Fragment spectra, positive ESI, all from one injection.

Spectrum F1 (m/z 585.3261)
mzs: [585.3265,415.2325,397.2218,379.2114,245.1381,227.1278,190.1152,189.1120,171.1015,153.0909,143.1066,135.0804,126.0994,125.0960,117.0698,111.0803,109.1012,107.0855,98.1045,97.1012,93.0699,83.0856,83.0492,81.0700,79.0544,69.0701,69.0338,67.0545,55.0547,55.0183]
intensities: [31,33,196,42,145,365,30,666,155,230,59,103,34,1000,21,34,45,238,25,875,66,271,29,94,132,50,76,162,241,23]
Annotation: Ion formula probably C30H49O11+. tR 5.6 min.
Peak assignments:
  585.3265 C30H49O11+ (precursor)
  397.2218 C21H33O7+
  379.2114 C21H31O6+
  245.1381 C12H21O5+
  227.1278 C12H19O4+
  189.1120 C9H17O4+
  171.1015 C9H15O3+
  153.0909 C9H13O2+
  143.1066 C8H15O2+
  109.1012 C8H13+
  107.0855 C8H11+
  97.1012 C7H13+
  93.0699 C7H9+
  83.0856 C6H11+
  81.0700 C6H9+
  79.0544 C6H7+
  69.0701 C5H9+
  69.0338 C4H5O+
  67.0545 C5H7+
  55.0547 C4H7+

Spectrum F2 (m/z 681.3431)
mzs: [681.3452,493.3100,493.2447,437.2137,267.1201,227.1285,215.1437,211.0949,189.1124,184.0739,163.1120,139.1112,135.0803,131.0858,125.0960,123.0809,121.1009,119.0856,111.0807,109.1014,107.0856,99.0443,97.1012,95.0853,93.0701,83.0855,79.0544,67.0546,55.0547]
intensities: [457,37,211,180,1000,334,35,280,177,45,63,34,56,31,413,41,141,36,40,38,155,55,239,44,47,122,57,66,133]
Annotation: Ion formula probably C33H54NaO13+. This ion alone may not settle the call. tR 5.6 min.
Peak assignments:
  681.3452 C33H54NaO13+ (precursor)
  493.2447 C26H37O9+
  437.2137 C21H34NaO8+
  267.1201 C12H20NaO5+
  227.1285 C12H19O4+
  211.0949 C9H16NaO4+
  189.1124 C9H17O4+
  163.1120 C11H15O+
  111.0807 C7H11O+
  107.0856 C8H11+
  99.0443 C5H7O2+
  97.1012 C7H13+
  95.0853 C7H11+
  93.0701 C7H9+
  83.0855 C6H11+
  79.0544 C6H7+
  67.0546 C5H7+
  55.0547 C4H7+

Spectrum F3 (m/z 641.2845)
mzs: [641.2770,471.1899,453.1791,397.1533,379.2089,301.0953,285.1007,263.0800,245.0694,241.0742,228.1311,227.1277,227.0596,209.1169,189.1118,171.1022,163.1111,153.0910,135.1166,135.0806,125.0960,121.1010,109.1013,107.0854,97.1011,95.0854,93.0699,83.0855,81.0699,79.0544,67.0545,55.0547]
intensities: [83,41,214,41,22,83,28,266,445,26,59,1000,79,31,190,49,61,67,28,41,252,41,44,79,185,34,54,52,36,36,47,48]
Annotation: Small ions: 153.0910 C9H13O2+, 107.0854 C8H11+, 97.1011 C7H13+, 93.0699 C7H9+, 83.0855 C6H11+. tR 5.6 min.

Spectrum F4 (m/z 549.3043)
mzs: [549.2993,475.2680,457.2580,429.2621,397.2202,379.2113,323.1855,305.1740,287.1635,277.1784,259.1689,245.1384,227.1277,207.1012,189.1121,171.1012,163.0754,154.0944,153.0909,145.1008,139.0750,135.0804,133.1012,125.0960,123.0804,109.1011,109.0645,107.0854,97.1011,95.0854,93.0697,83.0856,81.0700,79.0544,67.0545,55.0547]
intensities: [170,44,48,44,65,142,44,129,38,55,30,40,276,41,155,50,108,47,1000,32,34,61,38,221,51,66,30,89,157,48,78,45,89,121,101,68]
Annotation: Small ions: 153.0909 C9H13O2+, 109.1011 C8H13+, 107.0854 C8H11+, 97.1011 C7H13+, 93.0697 C7H9+, 81.0700 C6H9+, 79.0544 C6H7+, 67.0545 C5H7+. Candidate ion formulas, none certain: C30H45O9+ (score 0.46, explains 89%). tR 5.6 min.

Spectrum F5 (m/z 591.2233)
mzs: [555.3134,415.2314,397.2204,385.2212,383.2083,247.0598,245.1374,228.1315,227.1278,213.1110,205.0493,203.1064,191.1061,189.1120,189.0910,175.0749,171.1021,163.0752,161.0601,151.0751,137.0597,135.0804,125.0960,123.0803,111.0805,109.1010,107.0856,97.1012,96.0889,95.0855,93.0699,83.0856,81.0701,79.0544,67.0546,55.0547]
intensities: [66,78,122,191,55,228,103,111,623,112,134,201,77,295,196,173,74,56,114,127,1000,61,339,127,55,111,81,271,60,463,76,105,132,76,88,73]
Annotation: Small ions: 171.1021 C9H15O3+, 137.0597 C8H9O2+, 111.0805 C7H11O+, 109.1010 C8H13+, 107.0856 C8H11+, 97.1012 C7H13+, 95.0855 C7H11+, 93.0699 C7H9+, 83.0856 C6H11+, 81.0701 C6H9+, 79.0544 C6H7+, 67.0546 C5H7+, 55.0547 C4H7+. tR 5.6 min.

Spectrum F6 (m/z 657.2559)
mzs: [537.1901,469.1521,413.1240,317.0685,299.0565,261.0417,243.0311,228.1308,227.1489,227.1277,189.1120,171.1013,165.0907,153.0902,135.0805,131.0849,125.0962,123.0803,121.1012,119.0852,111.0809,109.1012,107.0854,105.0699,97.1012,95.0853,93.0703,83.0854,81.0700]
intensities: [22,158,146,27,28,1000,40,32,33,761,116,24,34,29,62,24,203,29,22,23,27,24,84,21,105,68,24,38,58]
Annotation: Small ions: 107.0854 C8H11+, 97.1012 C7H13+, 95.0853 C7H11+, 81.0700 C6H9+. tR 5.6 min.

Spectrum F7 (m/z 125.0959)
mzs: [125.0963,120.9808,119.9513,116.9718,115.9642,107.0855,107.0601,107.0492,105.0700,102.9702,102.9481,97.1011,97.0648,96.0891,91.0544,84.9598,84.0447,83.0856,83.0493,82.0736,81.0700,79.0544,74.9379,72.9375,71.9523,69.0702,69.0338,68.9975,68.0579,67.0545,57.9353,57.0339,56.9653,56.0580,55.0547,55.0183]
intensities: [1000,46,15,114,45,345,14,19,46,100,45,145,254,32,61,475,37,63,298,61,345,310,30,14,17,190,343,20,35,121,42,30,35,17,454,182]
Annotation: The ion is C8H13O+. tR 5.6 min.
Peak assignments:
  107.0855 C8H11+
  97.1011 C7H13+
  97.0648 C6H9O+
  91.0544 C7H7+
  83.0856 C6H11+
  83.0493 C5H7O+
  81.0700 C6H9+
  79.0544 C6H7+
  69.0702 C5H9+
  69.0338 C4H5O+
  67.0545 C5H7+
  57.0339 C3H5O+
  55.0547 C4H7+
  55.0183 C3H3O+

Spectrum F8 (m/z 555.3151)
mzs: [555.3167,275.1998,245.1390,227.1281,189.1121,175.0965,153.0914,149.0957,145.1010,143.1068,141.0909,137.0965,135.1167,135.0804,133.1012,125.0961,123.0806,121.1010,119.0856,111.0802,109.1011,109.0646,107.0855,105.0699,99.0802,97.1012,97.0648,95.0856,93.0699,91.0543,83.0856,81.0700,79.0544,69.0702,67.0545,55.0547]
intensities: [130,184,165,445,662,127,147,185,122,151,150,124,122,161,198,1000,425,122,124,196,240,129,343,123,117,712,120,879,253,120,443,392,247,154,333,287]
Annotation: Candidate ion formulas, none certain: C29H47O10+ (score 0.77, explains 100%). If C29H47O10+: main product ions: 275.1998 C18H27O2+, 245.1390 C12H21O5+, 227.1281 C12H19O4+, 189.1121 C9H17O4+, 175.0965 C8H15O4+, 153.0914 C9H13O2+, 149.0957 C10H13O+, 145.1010 C11H13+, 143.1068 C8H15O2+, 141.0909 C8H13O2+, 137.0965 C9H13O+, 135.1167 C10H15+, 133.1012 C10H13+, 119.0856 C9H11+, 111.0802 C7H11O+, 109.1011 C8H13+, 109.0646 C7H9O+, 107.0855 C8H11+, 105.0699 C8H9+, 99.0802 C6H11O+, 97.1012 C7H13+, 97.0648 C6H9O+, 95.0856 C7H11+, 93.0699 C7H9+, 91.0543 C7H7+, 83.0856 C6H11+, 81.0700 C6H9+, 79.0544 C6H7+, 69.0702 C5H9+, 67.0545 C5H7+, 55.0547 C4H7+. tR 5.6 min.

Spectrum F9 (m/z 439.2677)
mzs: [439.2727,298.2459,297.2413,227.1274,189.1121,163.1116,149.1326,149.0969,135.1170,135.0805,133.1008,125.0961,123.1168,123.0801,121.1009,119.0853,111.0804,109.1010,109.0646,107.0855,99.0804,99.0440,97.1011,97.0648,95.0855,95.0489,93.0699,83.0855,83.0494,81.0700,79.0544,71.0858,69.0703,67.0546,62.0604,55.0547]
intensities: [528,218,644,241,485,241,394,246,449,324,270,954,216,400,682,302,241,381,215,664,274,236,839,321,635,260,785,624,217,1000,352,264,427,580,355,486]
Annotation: Small ions: 163.1116 C11H15O+, 149.1326 C11H17+, 135.1170 C10H15+, 133.1008 C10H13+, 123.1168 C9H15+, 119.0853 C9H11+, 111.0804 C7H11O+, 109.1010 C8H13+, 109.0646 C7H9O+, 107.0855 C8H11+, 99.0804 C6H11O+, 99.0440 C5H7O2+, 97.1011 C7H13+, 97.0648 C6H9O+, 95.0855 C7H11+, 95.0489 C6H7O+, 93.0699 C7H9+, 83.0855 C6H11+, 83.0494 C5H7O+, 81.0700 C6H9+, 79.0544 C6H7+, 71.0858 C5H11+, 69.0703 C5H9+, 67.0546 C5H7+, 62.0604 C2H8NO+, 55.0547 C4H7+. tR 5.6 min.

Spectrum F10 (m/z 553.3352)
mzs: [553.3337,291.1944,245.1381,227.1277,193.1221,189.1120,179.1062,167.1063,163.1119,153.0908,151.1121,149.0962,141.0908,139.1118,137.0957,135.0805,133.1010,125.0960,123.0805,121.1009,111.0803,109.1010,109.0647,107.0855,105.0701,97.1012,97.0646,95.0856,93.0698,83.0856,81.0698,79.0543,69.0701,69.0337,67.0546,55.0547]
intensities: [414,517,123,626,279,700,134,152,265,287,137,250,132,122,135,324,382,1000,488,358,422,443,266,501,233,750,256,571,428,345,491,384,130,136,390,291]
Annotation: Small ions: 163.1119 C11H15O+, 151.1121 C10H15O+, 149.0962 C10H13O+, 141.0908 C8H13O2+, 139.1118 C9H15O+, 137.0957 C9H13O+, 133.1010 C10H13+, 111.0803 C7H11O+, 109.1010 C8H13+, 109.0647 C7H9O+, 107.0855 C8H11+, 105.0701 C8H9+, 97.1012 C7H13+, 97.0646 C6H9O+, 95.0856 C7H11+, 93.0698 C7H9+, 83.0856 C6H11+, 81.0698 C6H9+, 79.0543 C6H7+, 69.0701 C5H9+, 69.0337 C4H5O+, 67.0546 C5H7+, 55.0547 C4H7+. Candidate ion formulas, none certain: C30H49O9+ (score 0.21, explains 95%). tR 5.7 min.

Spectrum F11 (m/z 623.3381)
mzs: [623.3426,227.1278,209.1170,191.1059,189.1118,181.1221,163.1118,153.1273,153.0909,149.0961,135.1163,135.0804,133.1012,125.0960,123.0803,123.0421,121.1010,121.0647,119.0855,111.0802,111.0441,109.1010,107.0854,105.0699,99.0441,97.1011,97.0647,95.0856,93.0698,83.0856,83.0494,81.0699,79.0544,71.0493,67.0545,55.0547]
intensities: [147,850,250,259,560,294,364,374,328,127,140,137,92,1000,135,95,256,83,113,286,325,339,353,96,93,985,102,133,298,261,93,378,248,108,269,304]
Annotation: Small ions: 163.1118 C11H15O+, 153.1273 C10H17O+, 153.0909 C9H13O2+, 149.0961 C10H13O+, 135.1163 C10H15+, 133.1012 C10H13+, 121.0647 C8H9O+, 119.0855 C9H11+, 111.0802 C7H11O+, 111.0441 C6H7O2+, 109.1010 C8H13+, 107.0854 C8H11+, 105.0699 C8H9+, 99.0441 C5H7O2+, 97.1011 C7H13+, 97.0647 C6H9O+, 95.0856 C7H11+, 93.0698 C7H9+, 83.0856 C6H11+, 83.0494 C5H7O+, 81.0699 C6H9+, 79.0544 C6H7+, 71.0493 C4H7O+, 67.0545 C5H7+. Candidate ion formulas, none certain: C28H51N2O13+ (score 0.33, explains 92%). tR 5.7 min.

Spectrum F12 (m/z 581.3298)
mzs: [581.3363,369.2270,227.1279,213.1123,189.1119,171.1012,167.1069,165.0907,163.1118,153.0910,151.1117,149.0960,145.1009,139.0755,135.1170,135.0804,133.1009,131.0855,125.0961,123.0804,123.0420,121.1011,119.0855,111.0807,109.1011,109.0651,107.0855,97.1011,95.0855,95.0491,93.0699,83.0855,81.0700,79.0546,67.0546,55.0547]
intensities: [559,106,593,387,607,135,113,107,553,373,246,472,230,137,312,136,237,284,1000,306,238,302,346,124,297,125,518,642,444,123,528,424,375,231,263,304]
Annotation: Small ions: 171.1012 C9H15O3+, 167.1069 C10H15O2+, 163.1118 C11H15O+, 153.0910 C9H13O2+, 151.1117 C10H15O+, 149.0960 C10H13O+, 145.1009 C11H13+, 139.0755 C8H11O2+, 135.1170 C10H15+, 133.1009 C10H13+, 131.0855 C10H11+, 119.0855 C9H11+, 111.0807 C7H11O+, 109.1011 C8H13+, 109.0651 C7H9O+, 107.0855 C8H11+, 97.1011 C7H13+, 95.0855 C7H11+, 95.0491 C6H7O+, 93.0699 C7H9+, 83.0855 C6H11+, 81.0700 C6H9+, 79.0546 C6H7+, 67.0546 C5H7+, 55.0547 C4H7+. Candidate ion formulas, none certain: C31H49O10+ (score 0.24, explains 100%). tR 5.7 min.

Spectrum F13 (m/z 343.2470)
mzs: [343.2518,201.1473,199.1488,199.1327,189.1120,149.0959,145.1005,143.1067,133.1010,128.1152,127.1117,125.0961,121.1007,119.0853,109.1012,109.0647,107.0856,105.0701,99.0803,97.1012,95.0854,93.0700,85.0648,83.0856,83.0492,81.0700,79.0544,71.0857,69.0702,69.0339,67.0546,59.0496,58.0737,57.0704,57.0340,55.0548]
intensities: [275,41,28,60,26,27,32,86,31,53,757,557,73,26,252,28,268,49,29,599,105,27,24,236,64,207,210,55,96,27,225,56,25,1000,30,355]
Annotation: Ion formula probably C19H35O5+. tR 5.7 min.
Peak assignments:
  343.2518 C19H35O5+ (precursor)
  199.1327 C11H19O3+
  143.1067 C8H15O2+
  127.1117 C8H15O+
  109.1012 C8H13+
  107.0856 C8H11+
  105.0701 C8H9+
  97.1012 C7H13+
  95.0854 C7H11+
  83.0856 C6H11+
  83.0492 C5H7O+
  81.0700 C6H9+
  79.0544 C6H7+
  71.0857 C5H11+
  69.0702 C5H9+
  67.0546 C5H7+
  59.0496 C3H7O+
  57.0704 C4H9+
  55.0548 C4H7+

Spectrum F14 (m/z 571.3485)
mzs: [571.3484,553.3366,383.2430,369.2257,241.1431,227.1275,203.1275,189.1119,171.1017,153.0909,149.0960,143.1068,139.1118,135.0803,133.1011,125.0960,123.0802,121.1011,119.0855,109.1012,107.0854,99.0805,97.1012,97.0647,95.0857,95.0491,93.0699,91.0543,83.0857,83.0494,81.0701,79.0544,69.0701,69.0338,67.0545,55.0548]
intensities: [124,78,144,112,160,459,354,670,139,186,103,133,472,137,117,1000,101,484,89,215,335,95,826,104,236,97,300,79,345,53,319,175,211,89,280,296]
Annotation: Small ions: 171.1017 C9H15O3+, 153.0909 C9H13O2+, 149.0960 C10H13O+, 143.1068 C8H15O2+, 139.1118 C9H15O+, 133.1011 C10H13+, 119.0855 C9H11+, 109.1012 C8H13+, 107.0854 C8H11+, 99.0805 C6H11O+, 97.1012 C7H13+, 97.0647 C6H9O+, 95.0857 C7H11+, 95.0491 C6H7O+, 93.0699 C7H9+, 91.0543 C7H7+, 83.0857 C6H11+, 83.0494 C5H7O+, 81.0701 C6H9+, 79.0544 C6H7+, 69.0701 C5H9+, 69.0338 C4H5O+, 67.0545 C5H7+. Candidate ion formulas, none certain: C30H51O10+ (score 0.44, explains 95%); C31H47N4O6+ (score 0.20, explains 95%). tR 5.7 min.

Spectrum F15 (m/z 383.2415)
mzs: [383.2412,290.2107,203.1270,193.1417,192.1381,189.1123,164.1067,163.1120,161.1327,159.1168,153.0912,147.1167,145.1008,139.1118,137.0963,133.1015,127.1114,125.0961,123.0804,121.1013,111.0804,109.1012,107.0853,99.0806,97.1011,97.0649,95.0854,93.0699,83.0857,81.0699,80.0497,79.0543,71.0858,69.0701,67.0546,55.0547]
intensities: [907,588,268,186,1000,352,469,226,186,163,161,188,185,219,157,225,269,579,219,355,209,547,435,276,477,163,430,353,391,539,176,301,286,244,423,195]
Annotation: Small ions: 164.1067 C10H14NO+, 163.1120 C11H15O+, 161.1327 C12H17+, 159.1168 C12H15+, 153.0912 C9H13O2+, 147.1167 C11H15+, 145.1008 C11H13+, 139.1118 C9H15O+, 137.0963 C9H13O+, 133.1015 C10H13+, 127.1114 C8H15O+, 111.0804 C7H11O+, 109.1012 C8H13+, 107.0853 C8H11+, 99.0806 C6H11O+, 97.1011 C7H13+, 97.0649 C6H9O+, 95.0854 C7H11+, 93.0699 C7H9+, 83.0857 C6H11+, 81.0699 C6H9+, 80.0497 C5H6N+, 79.0543 C6H7+, 71.0858 C5H11+, 69.0701 C5H9+, 67.0546 C5H7+, 55.0547 C4H7+. tR 5.7 min.

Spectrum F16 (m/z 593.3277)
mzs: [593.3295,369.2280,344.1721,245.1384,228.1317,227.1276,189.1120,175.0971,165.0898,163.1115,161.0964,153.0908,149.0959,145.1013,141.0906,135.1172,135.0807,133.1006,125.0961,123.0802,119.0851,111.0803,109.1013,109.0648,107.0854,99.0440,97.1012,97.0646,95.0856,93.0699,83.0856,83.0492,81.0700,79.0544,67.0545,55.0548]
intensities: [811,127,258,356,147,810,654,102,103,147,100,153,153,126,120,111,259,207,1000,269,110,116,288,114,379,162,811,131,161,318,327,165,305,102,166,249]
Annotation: Small ions: 163.1115 C11H15O+, 149.0959 C10H13O+, 145.1013 C11H13+, 141.0906 C8H13O2+, 135.1172 C10H15+, 119.0851 C9H11+, 111.0803 C7H11O+, 109.1013 C8H13+, 109.0648 C7H9O+, 107.0854 C8H11+, 99.0440 C5H7O2+, 97.1012 C7H13+, 97.0646 C6H9O+, 95.0856 C7H11+, 93.0699 C7H9+, 83.0856 C6H11+, 83.0492 C5H7O+, 81.0700 C6H9+, 79.0544 C6H7+, 67.0545 C5H7+. Candidate ion formulas, none certain: C27H49N2O12+ (score 0.26, explains 87%). tR 5.7 min.

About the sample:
Organism: Homo sapiens
Instrument: Q Exactive
Preparation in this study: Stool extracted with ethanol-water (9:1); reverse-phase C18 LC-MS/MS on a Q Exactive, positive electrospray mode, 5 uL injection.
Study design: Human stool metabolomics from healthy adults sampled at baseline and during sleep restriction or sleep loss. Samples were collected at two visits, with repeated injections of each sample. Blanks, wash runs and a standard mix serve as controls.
This injection: time: visit 2; material: stool; treatment: sleep restriction/sleep loss; extract: ethanol-water (9:1); method: C18 reverse phase, positive mode, Q Exactive
Data set: ONR Primary - Stool
Tags: metabolomics, GNPS, Humans, Sleep
Accession: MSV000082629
